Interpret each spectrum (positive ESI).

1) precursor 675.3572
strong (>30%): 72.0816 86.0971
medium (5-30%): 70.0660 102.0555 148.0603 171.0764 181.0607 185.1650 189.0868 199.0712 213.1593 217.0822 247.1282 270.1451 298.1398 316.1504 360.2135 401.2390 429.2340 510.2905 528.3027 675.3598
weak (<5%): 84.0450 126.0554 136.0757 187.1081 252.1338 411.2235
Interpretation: Ion formula probably C29H51N6O12+. RT 1.2 min.
Annotated peaks: 675.3598 = C29H51N6O12+ precursor | 360.2135 = C16H30N3O6+ | 316.1504 = C13H22N3O6+ | 298.1398 = C13H20N3O5+ | 270.1451 = C12H20N3O4+ | 252.1338 = C12H18N3O3+ | 217.0822 = C8H13N2O5+ | 213.1593 = C11H21N2O2+ | 199.0712 = C8H11N2O4+ | 189.0868 = C7H13N2O4+ | 187.1081 = C8H15N2O3+ | 185.1650 = C10H21N2O+ | 181.0607 = C8H9N2O3+ | 171.0764 = C7H11N2O3+ | 148.0603 = C5H10NO4+ | 136.0757 = C8H10NO+ | 126.0554 = C6H8NO2+ | 102.0555 = C4H8NO2+ | 86.0971 = C5H12N+ | 84.0450 = C4H6NO+ | 72.0816 = C4H10N+ | 70.0660 = C4H8N+
Structure candidates for C29H50N6O12 [M+H]+, most likely first: 0.14 CC(C)CC(NC(=O)C(N)CC(=O)O)C(=O)NC(CCC(=O)O)C(=O)NC(C(=O)NC(C(=O)NC(C(=O)O)C(C)O)C(C)C)C(C)C | 0.04 CCC(C)C(NC(=O)C(N)C(C)C)C(=O)NC(CC(=O)O)C(=O)NC(CC(C)C)C(=O)NC(CO)C(=O)NC(CCC(=O)O)C(=O)O (in silico) | 0.03 CCC(C)C(N)C(=O)NC(CO)C(=O)NC(CCC(=O)O)C(=O)NC(C(=O)NC(CC(=O)O)C(=O)NC(C(=O)O)C(C)CC)C(C)C (in silico) | 0.79 none of these

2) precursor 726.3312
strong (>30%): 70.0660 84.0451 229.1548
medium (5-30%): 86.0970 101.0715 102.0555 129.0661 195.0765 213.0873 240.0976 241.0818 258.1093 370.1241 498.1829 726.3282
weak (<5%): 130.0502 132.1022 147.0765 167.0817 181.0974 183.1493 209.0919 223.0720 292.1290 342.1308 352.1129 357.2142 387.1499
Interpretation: Fragments with one fitting formula: 129.0661 C5H9N2O2+, 102.0555 C4H8NO2+, 101.0715 C4H9N2O+, 86.0970 C5H12N+, 84.0451 C4H6NO+. Commonly read as 84.0451 (glutamate or glutamine fragment), though other structures fit. No confident formula. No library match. RT 1.2 min.

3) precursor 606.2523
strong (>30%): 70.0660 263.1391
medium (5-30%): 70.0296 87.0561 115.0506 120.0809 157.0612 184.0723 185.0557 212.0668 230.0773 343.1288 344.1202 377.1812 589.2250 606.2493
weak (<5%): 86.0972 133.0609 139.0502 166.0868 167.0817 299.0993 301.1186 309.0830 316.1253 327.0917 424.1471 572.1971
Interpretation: Fragments with one fitting formula: 157.0612 C6H9N2O3+, 120.0809 C8H10N+, 115.0506 C4H7N2O2+, 87.0561 C3H7N2O+. No confident formula. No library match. RT 1.2 min.

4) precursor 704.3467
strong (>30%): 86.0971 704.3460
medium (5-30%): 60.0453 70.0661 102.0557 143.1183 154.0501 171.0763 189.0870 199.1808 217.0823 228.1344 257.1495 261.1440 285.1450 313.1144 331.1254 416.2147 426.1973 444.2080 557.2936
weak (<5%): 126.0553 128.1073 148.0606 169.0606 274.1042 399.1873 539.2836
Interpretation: Fragments with one fitting formula: 171.0763 C7H11N2O3+, 154.0501 C7H8NO3+, 143.1183 C7H15N2O+, 102.0557 C4H8NO2+, 86.0971 C5H12N+. Commonly read as 86.0971 (leucine or isoleucine immonium), though other structures fit. No confident formula. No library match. RT 1.2 min.

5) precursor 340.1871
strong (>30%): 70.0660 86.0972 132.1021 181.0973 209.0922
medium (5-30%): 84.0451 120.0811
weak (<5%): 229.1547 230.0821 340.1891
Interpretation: [M+H]+ of C16H25N3O5; a weak lead is CCC(C)C(NC(=O)C1CCC(=O)N1)C(=O)N1CCCC1C(=O)O or something close to it. RT 1.2 min.
Annotated peaks: 340.1891 = C16H26N3O5+ precursor | 209.0922 = C10H13N2O3+ | 181.0973 = C9H13N2O2+ | 132.1021 = C6H14NO2+ | 120.0811 = C8H10N+ | 86.0972 = C5H12N+ | 84.0451 = C4H6NO+ | 70.0660 = C4H8N+
Structure candidates for C16H25N3O5 [M+H]+, most likely first: 0.06 CCC(C)C(NC(=O)C1CCC(=O)N1)C(=O)N1CCCC1C(=O)O | 0.03 CC(C)CC(NC(=O)C1CCCN1C(=O)C1CCC(=O)N1)C(=O)O (in silico) | 0.03 CCC(C)C(NC(=O)C1CCCN1C(=O)C1CCC(=O)N1)C(=O)O (in silico) | 0.88 none of these

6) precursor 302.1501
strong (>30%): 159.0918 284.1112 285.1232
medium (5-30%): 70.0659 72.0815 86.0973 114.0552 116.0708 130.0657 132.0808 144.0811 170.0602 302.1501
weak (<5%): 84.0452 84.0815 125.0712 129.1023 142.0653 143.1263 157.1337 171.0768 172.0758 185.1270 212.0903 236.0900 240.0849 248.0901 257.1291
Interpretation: Likely trp-pro, NC(Cc1c[nH]c2ccccc12)C(=O)N1CCCC1C(=O)O or a close isomer (C16H19N3O3, [M+H]+). Likely class: Carboxylic acids and derivatives. RT 1.2 min.
Annotated peaks: 302.1501 = C16H20N3O3+ precursor | 285.1232 = C16H17N2O3+ | 170.0602 = C11H8NO+ | 159.0918 = C10H11N2+ | 144.0811 = C10H10N+ | 132.0808 = C9H10N+ | 130.0657 = C9H8N+ | 116.0708 = C5H10NO2+ | 114.0552 = C5H8NO2+ | 86.0973 = C5H12N+ | 72.0815 = C4H10N+ | 70.0659 = C4H8N+
Structure candidates for C16H19N3O3 [M+H]+, most likely first: 0.76 trp-pro, NC(Cc1c[nH]c2ccccc12)C(=O)N1CCCC1C(=O)O | 0.24 none of these

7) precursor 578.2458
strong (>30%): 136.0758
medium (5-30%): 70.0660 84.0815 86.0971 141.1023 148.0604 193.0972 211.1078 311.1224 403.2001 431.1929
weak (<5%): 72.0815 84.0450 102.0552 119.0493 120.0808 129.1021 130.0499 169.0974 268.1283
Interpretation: Ion formula probably C26H36N5O10+. RT 1.2 min.
Annotated peaks: 211.1078 = C10H15N2O3+ | 193.0972 = C10H13N2O2+ | 148.0604 = C5H10NO4+ | 141.1023 = C7H13N2O+ | 136.0758 = C8H10NO+ | 86.0971 = C5H12N+ | 84.0815 = C5H10N+ | 70.0660 = C4H8N+

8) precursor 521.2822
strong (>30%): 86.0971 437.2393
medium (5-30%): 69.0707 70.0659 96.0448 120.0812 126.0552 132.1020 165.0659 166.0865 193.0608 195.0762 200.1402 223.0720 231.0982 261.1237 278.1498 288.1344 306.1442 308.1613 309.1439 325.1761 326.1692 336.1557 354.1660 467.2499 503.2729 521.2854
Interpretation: Neutral losses: H2O to 503.2729, 3 H2O to 467.2499. Fragments with one fitting formula: 132.1020 C6H14NO2+, 126.0552 C6H8NO2+, 120.0812 C8H10N+, 96.0448 C5H6NO+, 86.0971 C5H12N+. Commonly read as 86.0971 (leucine or isoleucine immonium), though other structures fit. No confident formula. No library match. RT 1.3 min.

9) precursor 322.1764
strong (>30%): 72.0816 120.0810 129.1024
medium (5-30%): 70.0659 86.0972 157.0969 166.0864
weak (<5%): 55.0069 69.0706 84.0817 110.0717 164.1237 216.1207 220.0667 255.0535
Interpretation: [M+H]+ of C16H23N3O4; a weak lead is Val-Gly-Phe, CC(C)C(N)C(=O)NCC(=O)NC(Cc1ccccc1)C(=O)O or something close to it. Likely class: Polypeptides. RT 1.3 min.
Annotated peaks: 166.0864 = C9H12NO2+ | 157.0969 = C7H13N2O2+ | 129.1024 = C6H13N2O+ | 120.0810 = C8H10N+ | 86.0972 = C5H12N+ | 72.0816 = C4H10N+ | 70.0659 = C4H8N+
Structure candidates for C16H23N3O4 [M+H]+, most likely first: 0.68 Val-Gly-Phe, CC(C)C(N)C(=O)NCC(=O)NC(Cc1ccccc1)C(=O)O | 0.32 none of these

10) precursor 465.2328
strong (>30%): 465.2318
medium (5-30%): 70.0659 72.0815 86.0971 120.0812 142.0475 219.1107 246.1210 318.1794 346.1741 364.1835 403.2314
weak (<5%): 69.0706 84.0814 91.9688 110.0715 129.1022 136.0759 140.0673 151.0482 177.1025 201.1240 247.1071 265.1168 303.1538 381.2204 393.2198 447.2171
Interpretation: Fragments with one fitting formula: 136.0759 C8H10NO+, 129.1022 C6H13N2O+, 120.0812 C8H10N+, 110.0715 C5H8N3+, 86.0971 C5H12N+, 84.0814 C5H10N+, 72.0815 C4H10N+, 69.0706 C5H9+. Commonly read as 120.0812 (phenylalanine immonium), 86.0971 (leucine or isoleucine immonium), 84.0814 (lysine or pipecolate immonium), though other structures fit. No confident formula. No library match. RT 1.3 min.

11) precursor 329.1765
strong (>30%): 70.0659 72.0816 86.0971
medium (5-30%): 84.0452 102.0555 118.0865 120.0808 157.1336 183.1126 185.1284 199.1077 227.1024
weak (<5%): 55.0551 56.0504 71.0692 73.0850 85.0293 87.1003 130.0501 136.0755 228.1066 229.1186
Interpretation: Fragments with one fitting formula: 120.0808 C8H10N+, 118.0865 C5H12NO2+, 102.0555 C4H8NO2+, 86.0971 C5H12N+, 84.0452 C4H6NO+, 72.0816 C4H10N+. Commonly read as 86.0971 (leucine or isoleucine immonium), 84.0452 (glutamate or glutamine fragment), though other structures fit. No confident formula. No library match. RT 1.3 min.

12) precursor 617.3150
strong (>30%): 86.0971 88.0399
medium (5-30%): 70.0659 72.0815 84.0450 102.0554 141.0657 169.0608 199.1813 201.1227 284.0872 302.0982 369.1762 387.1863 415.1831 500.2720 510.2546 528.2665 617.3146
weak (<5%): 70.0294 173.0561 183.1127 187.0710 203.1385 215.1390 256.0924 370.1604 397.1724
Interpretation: Ion formula probably C26H45N6O11+. The call may need more than this one scan. RT 1.3 min.
Annotated peaks: 617.3146 = C26H45N6O11+ precursor | 528.2665 = C23H38N5O9+ | 500.2720 = C22H38N5O8+ | 415.1831 = C17H27N4O8+ | 387.1863 = C15H31O11+ | 370.1604 = C16H24N3O7+ | 284.0872 = C11H14N3O6+ | 256.0924 = C10H14N3O5+ | 199.1813 = C11H23N2O+ | 183.1127 = C9H15N2O2+ | 169.0608 = C7H9N2O3+ | 141.0657 = C6H9N2O2+ | 102.0554 = C4H8NO2+ | 88.0399 = C3H6NO2+ | 86.0971 = C5H12N+ | 84.0450 = C4H6NO+ | 72.0815 = C4H10N+ | 70.0659 = C4H8N+ | 70.0294 = C3H4NO+

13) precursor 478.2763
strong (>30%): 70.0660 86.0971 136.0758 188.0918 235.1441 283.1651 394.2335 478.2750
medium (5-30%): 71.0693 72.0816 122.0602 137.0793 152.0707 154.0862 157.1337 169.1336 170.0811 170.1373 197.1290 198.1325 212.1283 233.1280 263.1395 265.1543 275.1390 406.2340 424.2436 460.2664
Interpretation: Neutral losses: H2O to 460.2664, 3 H2O to 424.2436. Fragments with one fitting formula: 169.1336 C9H17N2O+, 157.1337 C8H17N2O+, 152.0707 C8H10NO2+, 136.0758 C8H10NO+, 122.0602 C7H8NO+, 86.0971 C5H12N+. Commonly read as 136.0758 (tyrosine immonium), 86.0971 (leucine or isoleucine immonium), though other structures fit. No confident formula. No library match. RT 1.3 min.

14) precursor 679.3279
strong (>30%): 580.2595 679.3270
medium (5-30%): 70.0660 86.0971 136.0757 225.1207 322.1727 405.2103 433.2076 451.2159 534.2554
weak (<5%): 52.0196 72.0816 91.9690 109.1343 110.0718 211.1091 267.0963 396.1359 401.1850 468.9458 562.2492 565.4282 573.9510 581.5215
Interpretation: [M+Na]+ of C29H48N6O11; a weak lead is CC(C)CC(NC(=O)C(C)N)C(=O)N1CCCC1C(=O)NC(CCC(=O)O)C(=O)NC(CCC(=O)O)C(=O)NC(C(=O)O)C(C)C or something close to it. Likely class: Polypeptides. Another ion of the same compound would help confirm this. RT 1.3 min.
Annotated peaks: 679.3270 = C29H48N6NaO11+ precursor | 580.2595 = C24H39N5NaO10+ | 562.2492 = C24H37N5NaO9+ | 322.1727 = C11H24N5O6+ | 211.1091 = C13H16NaO+ | 136.0757 = C8H10NO+ | 110.0718 = C5H8N3+ | 86.0971 = C5H12N+ | 72.0816 = C4H10N+ | 70.0660 = C4H8N+

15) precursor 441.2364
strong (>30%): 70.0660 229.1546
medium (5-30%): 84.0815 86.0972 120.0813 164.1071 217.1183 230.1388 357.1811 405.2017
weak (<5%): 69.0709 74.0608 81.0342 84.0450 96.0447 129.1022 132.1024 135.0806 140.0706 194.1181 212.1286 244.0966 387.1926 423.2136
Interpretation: Fragments with one fitting formula: 164.1071 C10H14NO+, 120.0813 C8H10N+, 86.0972 C5H12N+, 84.0815 C5H10N+. Commonly read as 86.0972 (leucine or isoleucine immonium), though other structures fit. No confident formula. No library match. RT 1.3 min.

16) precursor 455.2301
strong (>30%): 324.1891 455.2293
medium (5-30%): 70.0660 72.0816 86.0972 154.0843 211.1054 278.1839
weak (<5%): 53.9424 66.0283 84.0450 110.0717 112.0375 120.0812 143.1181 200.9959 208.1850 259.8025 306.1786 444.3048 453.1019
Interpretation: Fragments with one fitting formula: 143.1181 C7H15N2O+, 120.0812 C8H10N+, 110.0717 C5H8N3+, 86.0972 C5H12N+, 84.0450 C4H6NO+, 72.0816 C4H10N+. Commonly read as 86.0972 (leucine or isoleucine immonium), though other structures fit. No confident formula. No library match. RT 1.3 min.

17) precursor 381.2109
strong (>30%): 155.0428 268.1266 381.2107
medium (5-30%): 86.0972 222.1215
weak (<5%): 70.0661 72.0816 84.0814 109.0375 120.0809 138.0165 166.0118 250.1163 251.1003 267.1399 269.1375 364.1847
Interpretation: Likely formula C16H30N4O5 ([M+Na]+, ion C16H30N4NaO5+). RT 1.3 min.
Annotated peaks: 381.2107 = C16H30N4NaO5+ precursor | 268.1266 = C10H19N3NaO4+ | 251.1003 = C10H16N2NaO4+ | 250.1163 = C10H17N3NaO3+ | 222.1215 = C9H17N3NaO2+ | 155.0428 = C4H8N2NaO3+ | 120.0809 = C8H10N+ | 86.0972 = C5H12N+ | 72.0816 = C4H10N+ | 70.0661 = C4H8N+

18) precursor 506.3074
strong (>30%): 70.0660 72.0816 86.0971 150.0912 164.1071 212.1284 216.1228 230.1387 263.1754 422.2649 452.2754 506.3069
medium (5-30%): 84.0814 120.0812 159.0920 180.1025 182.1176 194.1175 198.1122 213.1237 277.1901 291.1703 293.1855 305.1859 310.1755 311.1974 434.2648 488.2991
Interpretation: Ion formula probably C23H44N3O9+. RT 1.4 min.
Annotated peaks: 506.3069 = C23H44N3O9+ precursor | 488.2991 = C23H42N3O8+ | 452.2754 = C23H38N3O6+ | 434.2648 = C23H36N3O5+ | 422.2649 = C22H36N3O5+ | 311.1974 = C16H27N2O4+ | 263.1754 = C15H23N2O2+ | 230.1387 = C11H20NO4+ | 216.1228 = C10H18NO4+ | 213.1237 = C10H17N2O3+ | 212.1284 = C11H18NO3+ | 198.1122 = C10H16NO3+ | 194.1175 = C11H16NO2+ | 182.1176 = C10H16NO2+ | 180.1025 = C10H14NO2+ | 164.1071 = C10H14NO+ | 159.0920 = C10H11N2+ | 150.0912 = C9H12NO+ | 120.0812 = C8H10N+ | 86.0971 = C5H12N+ | 84.0814 = C5H10N+ | 72.0816 = C4H10N+ | 70.0660 = C4H8N+

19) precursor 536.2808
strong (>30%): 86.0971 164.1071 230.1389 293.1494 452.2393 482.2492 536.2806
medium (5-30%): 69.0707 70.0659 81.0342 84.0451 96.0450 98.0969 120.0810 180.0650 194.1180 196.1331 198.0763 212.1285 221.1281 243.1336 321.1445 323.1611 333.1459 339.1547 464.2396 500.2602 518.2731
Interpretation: Neutral losses: 3 H2O to 482.2492. Fragments with one fitting formula: 164.1071 C10H14NO+, 120.0810 C8H10N+, 98.0969 C6H12N+, 96.0450 C5H6NO+, 86.0971 C5H12N+, 84.0451 C4H6NO+, 81.0342 C5H5O+, 70.0659 C4H8N+. Commonly read as 86.0971 (leucine or isoleucine immonium), though other structures fit. No confident formula. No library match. RT 1.4 min.

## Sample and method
Source: Solanum tuberosum
Acquired on: Orbitrap
Study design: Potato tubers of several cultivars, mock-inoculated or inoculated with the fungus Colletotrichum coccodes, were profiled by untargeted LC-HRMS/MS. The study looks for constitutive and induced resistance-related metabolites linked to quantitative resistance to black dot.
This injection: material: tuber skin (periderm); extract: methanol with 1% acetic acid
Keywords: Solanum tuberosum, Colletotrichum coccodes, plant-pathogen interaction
